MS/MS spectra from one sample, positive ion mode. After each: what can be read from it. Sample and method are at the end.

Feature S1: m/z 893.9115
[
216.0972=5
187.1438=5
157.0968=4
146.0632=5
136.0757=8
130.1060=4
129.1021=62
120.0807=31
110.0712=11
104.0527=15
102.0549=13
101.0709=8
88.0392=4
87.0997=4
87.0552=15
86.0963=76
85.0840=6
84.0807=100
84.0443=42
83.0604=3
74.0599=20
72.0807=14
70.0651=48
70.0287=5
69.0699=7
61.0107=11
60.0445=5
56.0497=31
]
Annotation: Low-mass fragments fit 110.0712 C5H8N3+, 102.0549 C4H8NO2+, 101.0709 C4H9N2O+, 87.0552 C3H7N2O+, 86.0963 C5H12N+, 84.0807 C5H10N+, 84.0443 C4H6NO+, 74.0599 C3H8NO+, 72.0807 C4H10N+, 70.0651 C4H8N+, 69.0699 C5H9+, 60.0445 C2H6NO+, 56.0497 C3H6N+. Commonly read as 86.0963 (leucine or isoleucine immonium), 84.0807 (lysine or pipecolate immonium), 84.0443 (glutamate or glutamine fragment), though other structures fit. RT 4.6 min.

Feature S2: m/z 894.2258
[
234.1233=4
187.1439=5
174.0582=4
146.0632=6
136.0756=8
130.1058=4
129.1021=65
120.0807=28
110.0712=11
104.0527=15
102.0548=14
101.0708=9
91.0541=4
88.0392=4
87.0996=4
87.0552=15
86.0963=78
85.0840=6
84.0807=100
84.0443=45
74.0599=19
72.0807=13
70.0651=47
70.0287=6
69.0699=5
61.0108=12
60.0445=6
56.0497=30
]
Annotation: Low-mass fragments fit 110.0712 C5H8N3+, 102.0548 C4H8NO2+, 101.0708 C4H9N2O+, 87.0552 C3H7N2O+, 86.0963 C5H12N+, 84.0807 C5H10N+, 84.0443 C4H6NO+, 74.0599 C3H8NO+, 72.0807 C4H10N+, 70.0651 C4H8N+, 70.0287 C3H4NO+, 69.0699 C5H9+, 60.0445 C2H6NO+, 56.0497 C3H6N+. Commonly read as 86.0963 (leucine or isoleucine immonium), 84.0807 (lysine or pipecolate immonium), 84.0443 (glutamate or glutamine fragment), though other structures fit. RT 4.6 min.

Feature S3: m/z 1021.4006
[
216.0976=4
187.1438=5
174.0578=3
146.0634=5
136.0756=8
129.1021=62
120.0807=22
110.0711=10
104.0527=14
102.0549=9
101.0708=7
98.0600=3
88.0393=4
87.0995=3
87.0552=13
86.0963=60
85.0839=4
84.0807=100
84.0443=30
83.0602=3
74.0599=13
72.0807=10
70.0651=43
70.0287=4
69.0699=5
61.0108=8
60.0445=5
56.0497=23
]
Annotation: Low-mass fragments fit 110.0711 C5H8N3+, 102.0549 C4H8NO2+, 101.0708 C4H9N2O+, 87.0552 C3H7N2O+, 86.0963 C5H12N+, 84.0807 C5H10N+, 84.0443 C4H6NO+, 74.0599 C3H8NO+, 72.0807 C4H10N+, 70.0651 C4H8N+, 69.0699 C5H9+, 56.0497 C3H6N+. Commonly read as 86.0963 (leucine or isoleucine immonium), 84.0807 (lysine or pipecolate immonium), 84.0443 (glutamate or glutamine fragment), though other structures fit. RT 4.6 min.

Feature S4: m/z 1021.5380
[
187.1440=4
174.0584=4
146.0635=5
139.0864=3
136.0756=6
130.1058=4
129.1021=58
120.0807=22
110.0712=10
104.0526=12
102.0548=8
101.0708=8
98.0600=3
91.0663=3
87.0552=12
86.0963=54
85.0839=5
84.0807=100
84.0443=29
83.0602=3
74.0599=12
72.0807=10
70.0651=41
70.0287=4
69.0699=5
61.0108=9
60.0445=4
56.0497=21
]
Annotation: Low-mass fragments fit 110.0712 C5H8N3+, 102.0548 C4H8NO2+, 101.0708 C4H9N2O+, 87.0552 C3H7N2O+, 86.0963 C5H12N+, 84.0807 C5H10N+, 84.0443 C4H6NO+, 74.0599 C3H8NO+, 72.0807 C4H10N+, 70.0651 C4H8N+, 69.0699 C5H9+, 56.0497 C3H6N+. Commonly read as 86.0963 (leucine or isoleucine immonium), 84.0807 (lysine or pipecolate immonium), 84.0443 (glutamate or glutamine fragment), though other structures fit. RT 4.6 min.

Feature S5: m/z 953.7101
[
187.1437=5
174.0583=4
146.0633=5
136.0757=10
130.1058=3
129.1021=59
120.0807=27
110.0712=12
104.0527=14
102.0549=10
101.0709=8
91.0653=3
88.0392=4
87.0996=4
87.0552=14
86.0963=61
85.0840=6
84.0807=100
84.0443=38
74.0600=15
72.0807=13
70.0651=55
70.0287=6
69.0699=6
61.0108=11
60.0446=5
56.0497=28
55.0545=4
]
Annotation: Low-mass fragments fit 110.0712 C5H8N3+, 102.0549 C4H8NO2+, 101.0709 C4H9N2O+, 87.0552 C3H7N2O+, 86.0963 C5H12N+, 84.0807 C5H10N+, 84.0443 C4H6NO+, 74.0600 C3H8NO+, 72.0807 C4H10N+, 70.0651 C4H8N+, 70.0287 C3H4NO+, 69.0699 C5H9+, 60.0446 C2H6NO+, 56.0497 C3H6N+. Commonly read as 86.0963 (leucine or isoleucine immonium), 84.0807 (lysine or pipecolate immonium), 84.0443 (glutamate or glutamine fragment), though other structures fit. RT 4.6 min.

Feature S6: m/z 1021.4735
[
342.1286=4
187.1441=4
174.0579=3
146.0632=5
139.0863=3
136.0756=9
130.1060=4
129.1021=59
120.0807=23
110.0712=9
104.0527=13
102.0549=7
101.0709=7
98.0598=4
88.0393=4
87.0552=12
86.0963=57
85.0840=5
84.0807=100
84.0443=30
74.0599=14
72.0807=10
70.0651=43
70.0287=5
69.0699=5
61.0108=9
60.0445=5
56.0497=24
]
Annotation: Low-mass fragments fit 110.0712 C5H8N3+, 102.0549 C4H8NO2+, 101.0709 C4H9N2O+, 87.0552 C3H7N2O+, 86.0963 C5H12N+, 84.0807 C5H10N+, 84.0443 C4H6NO+, 74.0599 C3H8NO+, 72.0807 C4H10N+, 70.0651 C4H8N+, 69.0699 C5H9+, 60.0445 C2H6NO+, 56.0497 C3H6N+. Commonly read as 86.0963 (leucine or isoleucine immonium), 84.0807 (lysine or pipecolate immonium), 84.0443 (glutamate or glutamine fragment), though other structures fit. RT 4.6 min.

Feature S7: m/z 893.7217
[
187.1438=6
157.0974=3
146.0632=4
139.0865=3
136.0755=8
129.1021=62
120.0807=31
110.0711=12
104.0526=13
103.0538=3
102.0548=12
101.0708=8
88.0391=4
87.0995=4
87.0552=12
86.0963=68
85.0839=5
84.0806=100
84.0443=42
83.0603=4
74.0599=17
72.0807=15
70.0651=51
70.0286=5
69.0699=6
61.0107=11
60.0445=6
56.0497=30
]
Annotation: Low-mass fragments fit 110.0711 C5H8N3+, 102.0548 C4H8NO2+, 101.0708 C4H9N2O+, 87.0552 C3H7N2O+, 86.0963 C5H12N+, 84.0806 C5H10N+, 84.0443 C4H6NO+, 74.0599 C3H8NO+, 72.0807 C4H10N+, 70.0651 C4H8N+, 70.0286 C3H4NO+, 69.0699 C5H9+, 60.0445 C2H6NO+, 56.0497 C3H6N+. Commonly read as 86.0963 (leucine or isoleucine immonium), 84.0806 (lysine or pipecolate immonium), 84.0443 (glutamate or glutamine fragment), though other structures fit. RT 4.6 min.

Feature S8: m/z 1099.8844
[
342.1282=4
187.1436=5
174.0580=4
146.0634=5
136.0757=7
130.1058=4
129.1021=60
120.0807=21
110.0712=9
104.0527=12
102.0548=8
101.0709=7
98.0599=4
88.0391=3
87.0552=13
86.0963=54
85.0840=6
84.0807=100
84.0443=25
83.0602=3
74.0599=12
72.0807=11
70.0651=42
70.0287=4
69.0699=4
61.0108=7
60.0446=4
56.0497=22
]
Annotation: Low-mass fragments fit 110.0712 C5H8N3+, 102.0548 C4H8NO2+, 101.0709 C4H9N2O+, 87.0552 C3H7N2O+, 86.0963 C5H12N+, 84.0807 C5H10N+, 84.0443 C4H6NO+, 74.0599 C3H8NO+, 72.0807 C4H10N+, 70.0651 C4H8N+, 56.0497 C3H6N+. Commonly read as 86.0963 (leucine or isoleucine immonium), 84.0807 (lysine or pipecolate immonium), 84.0443 (glutamate or glutamine fragment), though other structures fit. RT 4.6 min.

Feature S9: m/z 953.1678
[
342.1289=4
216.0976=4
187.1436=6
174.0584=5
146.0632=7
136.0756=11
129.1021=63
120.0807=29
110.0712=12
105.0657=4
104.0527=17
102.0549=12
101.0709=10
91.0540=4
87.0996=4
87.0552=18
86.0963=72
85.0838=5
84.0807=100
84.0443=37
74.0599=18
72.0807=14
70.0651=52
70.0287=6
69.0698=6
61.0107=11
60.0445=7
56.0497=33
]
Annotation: Low-mass fragments fit 110.0712 C5H8N3+, 102.0549 C4H8NO2+, 101.0709 C4H9N2O+, 87.0552 C3H7N2O+, 86.0963 C5H12N+, 84.0807 C5H10N+, 84.0443 C4H6NO+, 74.0599 C3H8NO+, 72.0807 C4H10N+, 70.0651 C4H8N+, 70.0287 C3H4NO+, 69.0698 C5H9+, 60.0445 C2H6NO+, 56.0497 C3H6N+. Commonly read as 86.0963 (leucine or isoleucine immonium), 84.0807 (lysine or pipecolate immonium), 84.0443 (glutamate or glutamine fragment), though other structures fit. RT 4.6 min.

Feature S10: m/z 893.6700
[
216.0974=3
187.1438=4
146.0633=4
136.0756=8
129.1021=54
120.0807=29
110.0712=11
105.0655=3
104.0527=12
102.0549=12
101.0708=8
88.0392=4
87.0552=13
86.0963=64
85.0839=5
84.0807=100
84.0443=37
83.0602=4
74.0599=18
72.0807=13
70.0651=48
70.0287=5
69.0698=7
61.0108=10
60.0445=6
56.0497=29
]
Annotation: Low-mass fragments fit 110.0712 C5H8N3+, 102.0549 C4H8NO2+, 101.0708 C4H9N2O+, 87.0552 C3H7N2O+, 86.0963 C5H12N+, 84.0807 C5H10N+, 84.0443 C4H6NO+, 74.0599 C3H8NO+, 72.0807 C4H10N+, 70.0651 C4H8N+, 70.0287 C3H4NO+, 69.0698 C5H9+, 60.0445 C2H6NO+, 56.0497 C3H6N+. Commonly read as 86.0963 (leucine or isoleucine immonium), 84.0807 (lysine or pipecolate immonium), 84.0443 (glutamate or glutamine fragment), though other structures fit. RT 4.6 min.

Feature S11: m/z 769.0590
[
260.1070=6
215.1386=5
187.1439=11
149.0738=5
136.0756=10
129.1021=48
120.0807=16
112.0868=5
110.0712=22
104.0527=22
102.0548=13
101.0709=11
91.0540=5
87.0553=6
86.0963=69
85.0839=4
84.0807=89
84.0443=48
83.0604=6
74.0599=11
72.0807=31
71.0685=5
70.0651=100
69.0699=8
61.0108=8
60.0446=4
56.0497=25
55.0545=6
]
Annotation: Low-mass fragments fit 110.0712 C5H8N3+, 102.0548 C4H8NO2+, 101.0709 C4H9N2O+, 91.0540 C7H7+, 87.0553 C3H7N2O+, 86.0963 C5H12N+, 84.0807 C5H10N+, 84.0443 C4H6NO+, 83.0604 C4H7N2+, 74.0599 C3H8NO+, 72.0807 C4H10N+, 70.0651 C4H8N+, 69.0699 C5H9+, 56.0497 C3H6N+, 55.0545 C4H7+. Commonly read as 110.0712 (histidine immonium), 86.0963 (leucine or isoleucine immonium), 84.0807 (lysine or pipecolate immonium), though other structures fit. RT 4.6 min.

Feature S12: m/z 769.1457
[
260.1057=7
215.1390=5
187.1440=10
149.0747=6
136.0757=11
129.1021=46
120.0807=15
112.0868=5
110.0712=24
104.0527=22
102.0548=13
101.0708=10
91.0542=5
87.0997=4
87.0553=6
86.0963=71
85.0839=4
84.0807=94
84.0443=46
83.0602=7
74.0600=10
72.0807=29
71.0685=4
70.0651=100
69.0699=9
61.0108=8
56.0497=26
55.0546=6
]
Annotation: Low-mass fragments fit 110.0712 C5H8N3+, 102.0548 C4H8NO2+, 101.0708 C4H9N2O+, 87.0553 C3H7N2O+, 86.0963 C5H12N+, 84.0807 C5H10N+, 84.0443 C4H6NO+, 83.0602 C4H7N2+, 74.0600 C3H8NO+, 72.0807 C4H10N+, 70.0651 C4H8N+, 69.0699 C5H9+, 56.0497 C3H6N+, 55.0546 C4H7+. Commonly read as 110.0712 (histidine immonium), 86.0963 (leucine or isoleucine immonium), 84.0807 (lysine or pipecolate immonium), though other structures fit. RT 4.6 min.

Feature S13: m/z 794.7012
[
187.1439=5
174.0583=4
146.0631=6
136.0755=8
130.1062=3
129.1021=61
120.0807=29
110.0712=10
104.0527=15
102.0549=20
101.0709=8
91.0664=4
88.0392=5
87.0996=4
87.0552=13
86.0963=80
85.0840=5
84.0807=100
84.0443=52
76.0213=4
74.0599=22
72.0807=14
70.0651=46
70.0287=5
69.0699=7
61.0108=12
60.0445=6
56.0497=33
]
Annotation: Low-mass fragments fit 110.0712 C5H8N3+, 102.0549 C4H8NO2+, 101.0709 C4H9N2O+, 88.0392 C3H6NO2+, 87.0552 C3H7N2O+, 86.0963 C5H12N+, 84.0807 C5H10N+, 84.0443 C4H6NO+, 74.0599 C3H8NO+, 72.0807 C4H10N+, 70.0651 C4H8N+, 69.0699 C5H9+, 60.0445 C2H6NO+, 56.0497 C3H6N+. Commonly read as 86.0963 (leucine or isoleucine immonium), 84.0807 (lysine or pipecolate immonium), 84.0443 (glutamate or glutamine fragment), though other structures fit. RT 4.6 min.

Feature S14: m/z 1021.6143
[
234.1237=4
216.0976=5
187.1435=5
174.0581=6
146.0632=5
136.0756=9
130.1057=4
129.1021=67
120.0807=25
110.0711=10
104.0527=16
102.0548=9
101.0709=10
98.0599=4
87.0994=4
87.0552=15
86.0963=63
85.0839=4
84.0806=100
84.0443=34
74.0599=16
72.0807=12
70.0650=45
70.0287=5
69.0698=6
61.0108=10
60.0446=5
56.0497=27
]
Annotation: Low-mass fragments fit 110.0711 C5H8N3+, 102.0548 C4H8NO2+, 101.0709 C4H9N2O+, 87.0552 C3H7N2O+, 86.0963 C5H12N+, 84.0806 C5H10N+, 84.0443 C4H6NO+, 74.0599 C3H8NO+, 72.0807 C4H10N+, 70.0650 C4H8N+, 69.0698 C5H9+, 60.0446 C2H6NO+, 56.0497 C3H6N+. Commonly read as 86.0963 (leucine or isoleucine immonium), 84.0806 (lysine or pipecolate immonium), 84.0443 (glutamate or glutamine fragment), though other structures fit. RT 4.6 min.

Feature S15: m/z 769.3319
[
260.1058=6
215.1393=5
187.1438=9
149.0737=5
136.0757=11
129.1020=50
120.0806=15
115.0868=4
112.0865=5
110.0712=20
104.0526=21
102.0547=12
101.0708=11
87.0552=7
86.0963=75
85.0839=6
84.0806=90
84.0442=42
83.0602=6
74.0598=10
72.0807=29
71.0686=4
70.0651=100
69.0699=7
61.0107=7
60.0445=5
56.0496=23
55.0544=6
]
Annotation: Low-mass fragments fit 112.0865 C5H10N3+, 110.0712 C5H8N3+, 102.0547 C4H8NO2+, 101.0708 C4H9N2O+, 87.0552 C3H7N2O+, 86.0963 C5H12N+, 84.0806 C5H10N+, 84.0442 C4H6NO+, 83.0602 C4H7N2+, 74.0598 C3H8NO+, 72.0807 C4H10N+, 70.0651 C4H8N+, 69.0699 C5H9+, 60.0445 C2H6NO+, 56.0496 C3H6N+, 55.0544 C4H7+. Commonly read as 110.0712 (histidine immonium), 86.0963 (leucine or isoleucine immonium), 84.0806 (lysine or pipecolate immonium), though other structures fit. RT 4.6 min.

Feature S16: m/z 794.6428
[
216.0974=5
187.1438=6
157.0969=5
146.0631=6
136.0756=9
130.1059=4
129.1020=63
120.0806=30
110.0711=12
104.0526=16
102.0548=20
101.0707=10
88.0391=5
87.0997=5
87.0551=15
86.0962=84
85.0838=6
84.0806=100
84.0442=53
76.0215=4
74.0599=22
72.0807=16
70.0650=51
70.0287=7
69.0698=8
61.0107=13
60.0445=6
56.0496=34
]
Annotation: Low-mass fragments fit 110.0711 C5H8N3+, 102.0548 C4H8NO2+, 101.0707 C4H9N2O+, 87.0551 C3H7N2O+, 86.0962 C5H12N+, 84.0806 C5H10N+, 84.0442 C4H6NO+, 74.0599 C3H8NO+, 72.0807 C4H10N+, 70.0650 C4H8N+, 70.0287 C3H4NO+, 69.0698 C5H9+, 60.0445 C2H6NO+, 56.0496 C3H6N+. Commonly read as 86.0962 (leucine or isoleucine immonium), 84.0806 (lysine or pipecolate immonium), 84.0442 (glutamate or glutamine fragment), though other structures fit. RT 4.6 min.

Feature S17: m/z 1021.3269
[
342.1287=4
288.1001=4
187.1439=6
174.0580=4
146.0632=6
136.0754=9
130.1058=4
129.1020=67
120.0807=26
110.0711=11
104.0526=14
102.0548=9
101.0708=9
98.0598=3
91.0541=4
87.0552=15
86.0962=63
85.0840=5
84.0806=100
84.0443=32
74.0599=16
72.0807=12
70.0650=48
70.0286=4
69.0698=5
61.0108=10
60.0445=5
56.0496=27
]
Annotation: Low-mass fragments fit 110.0711 C5H8N3+, 102.0548 C4H8NO2+, 101.0708 C4H9N2O+, 87.0552 C3H7N2O+, 86.0962 C5H12N+, 84.0806 C5H10N+, 84.0443 C4H6NO+, 74.0599 C3H8NO+, 72.0807 C4H10N+, 70.0650 C4H8N+, 69.0698 C5H9+, 56.0496 C3H6N+. Commonly read as 86.0962 (leucine or isoleucine immonium), 84.0806 (lysine or pipecolate immonium), 84.0443 (glutamate or glutamine fragment), though other structures fit. RT 4.6 min.

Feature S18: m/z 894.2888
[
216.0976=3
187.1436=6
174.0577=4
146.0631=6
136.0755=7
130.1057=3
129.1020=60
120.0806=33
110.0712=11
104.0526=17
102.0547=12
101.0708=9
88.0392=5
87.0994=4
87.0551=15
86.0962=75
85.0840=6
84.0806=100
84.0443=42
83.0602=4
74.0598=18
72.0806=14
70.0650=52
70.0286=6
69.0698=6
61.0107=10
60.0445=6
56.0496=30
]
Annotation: Low-mass fragments fit 110.0712 C5H8N3+, 102.0547 C4H8NO2+, 101.0708 C4H9N2O+, 88.0392 C3H6NO2+, 87.0551 C3H7N2O+, 86.0962 C5H12N+, 84.0806 C5H10N+, 84.0443 C4H6NO+, 74.0598 C3H8NO+, 72.0806 C4H10N+, 70.0650 C4H8N+, 70.0286 C3H4NO+, 69.0698 C5H9+, 60.0445 C2H6NO+, 56.0496 C3H6N+. Commonly read as 86.0962 (leucine or isoleucine immonium), 84.0806 (lysine or pipecolate immonium), 84.0443 (glutamate or glutamine fragment), though other structures fit. RT 4.6 min.

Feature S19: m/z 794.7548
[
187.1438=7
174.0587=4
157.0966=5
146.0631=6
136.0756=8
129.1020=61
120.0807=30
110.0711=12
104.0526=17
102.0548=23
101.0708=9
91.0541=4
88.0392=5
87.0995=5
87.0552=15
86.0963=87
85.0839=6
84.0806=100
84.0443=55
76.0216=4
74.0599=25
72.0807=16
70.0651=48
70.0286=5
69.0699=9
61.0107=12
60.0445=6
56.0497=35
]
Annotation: Low-mass fragments fit 110.0711 C5H8N3+, 102.0548 C4H8NO2+, 101.0708 C4H9N2O+, 88.0392 C3H6NO2+, 87.0552 C3H7N2O+, 86.0963 C5H12N+, 84.0806 C5H10N+, 84.0443 C4H6NO+, 74.0599 C3H8NO+, 72.0807 C4H10N+, 70.0651 C4H8N+, 70.0286 C3H4NO+, 69.0699 C5H9+, 60.0445 C2H6NO+, 56.0497 C3H6N+. Commonly read as 86.0963 (leucine or isoleucine immonium), 84.0806 (lysine or pipecolate immonium), 84.0443 (glutamate or glutamine fragment), though other structures fit. RT 4.6 min.

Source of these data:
Organism or sample type: Mus musculus
MS platform: Q Exactive
Extract: 70% methanol
Material: liver
Dataset: BAAT knockout mouse metabolome
Keywords: Mouse, bile acid, BAAT
Repository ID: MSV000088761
